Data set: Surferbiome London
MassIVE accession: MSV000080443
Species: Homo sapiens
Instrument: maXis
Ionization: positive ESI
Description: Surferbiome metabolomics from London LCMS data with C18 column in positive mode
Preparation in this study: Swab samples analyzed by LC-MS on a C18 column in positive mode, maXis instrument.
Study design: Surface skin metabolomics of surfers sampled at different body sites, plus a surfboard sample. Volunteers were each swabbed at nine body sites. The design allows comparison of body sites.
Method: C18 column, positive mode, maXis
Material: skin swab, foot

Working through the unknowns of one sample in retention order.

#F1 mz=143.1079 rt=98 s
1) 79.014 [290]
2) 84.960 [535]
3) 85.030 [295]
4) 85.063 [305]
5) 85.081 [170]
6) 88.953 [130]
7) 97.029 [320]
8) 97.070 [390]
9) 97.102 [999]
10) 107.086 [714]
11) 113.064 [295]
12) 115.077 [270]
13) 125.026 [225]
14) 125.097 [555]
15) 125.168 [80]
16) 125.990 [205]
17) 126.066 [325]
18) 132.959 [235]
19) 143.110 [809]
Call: Mass differences fit H2O to 125.097, C2H4 to 115.077, 2 H2O to 107.086, CH2O2 to 97.102. Small ions: 97.102 C7H13+. No formula scored well. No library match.

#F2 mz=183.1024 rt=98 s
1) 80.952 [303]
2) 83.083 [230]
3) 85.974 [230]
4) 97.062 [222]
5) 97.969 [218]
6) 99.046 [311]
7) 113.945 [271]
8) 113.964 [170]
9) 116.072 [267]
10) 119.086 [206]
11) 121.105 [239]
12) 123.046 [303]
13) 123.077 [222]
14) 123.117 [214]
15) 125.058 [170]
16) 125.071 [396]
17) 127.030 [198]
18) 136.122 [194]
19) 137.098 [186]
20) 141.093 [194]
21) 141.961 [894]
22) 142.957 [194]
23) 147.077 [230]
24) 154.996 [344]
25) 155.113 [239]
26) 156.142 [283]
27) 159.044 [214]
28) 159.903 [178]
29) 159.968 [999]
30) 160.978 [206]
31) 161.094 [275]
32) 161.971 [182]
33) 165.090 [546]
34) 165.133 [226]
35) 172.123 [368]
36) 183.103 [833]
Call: Mass differences fit H2O to 165.090, CH2O2 + H2O to 119.086. Small ions: 125.071 C6H9N2O+, 123.117 C9H15+, 119.086 C9H11+. No formula scored well. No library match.

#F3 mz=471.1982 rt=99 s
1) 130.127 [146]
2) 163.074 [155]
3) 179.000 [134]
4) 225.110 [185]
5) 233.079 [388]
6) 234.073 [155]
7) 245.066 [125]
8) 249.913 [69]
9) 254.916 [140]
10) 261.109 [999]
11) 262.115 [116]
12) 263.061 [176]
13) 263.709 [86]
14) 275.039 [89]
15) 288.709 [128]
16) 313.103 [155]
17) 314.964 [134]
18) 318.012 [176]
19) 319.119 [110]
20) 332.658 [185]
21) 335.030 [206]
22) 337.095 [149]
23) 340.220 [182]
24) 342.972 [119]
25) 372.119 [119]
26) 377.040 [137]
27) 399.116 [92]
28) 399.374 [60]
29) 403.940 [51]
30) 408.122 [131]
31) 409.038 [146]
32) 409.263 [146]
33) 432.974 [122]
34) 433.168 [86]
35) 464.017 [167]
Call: Best ion formula, uncertain: C24H32NaO8+. Much of the strong signal is not assigned to this ion.
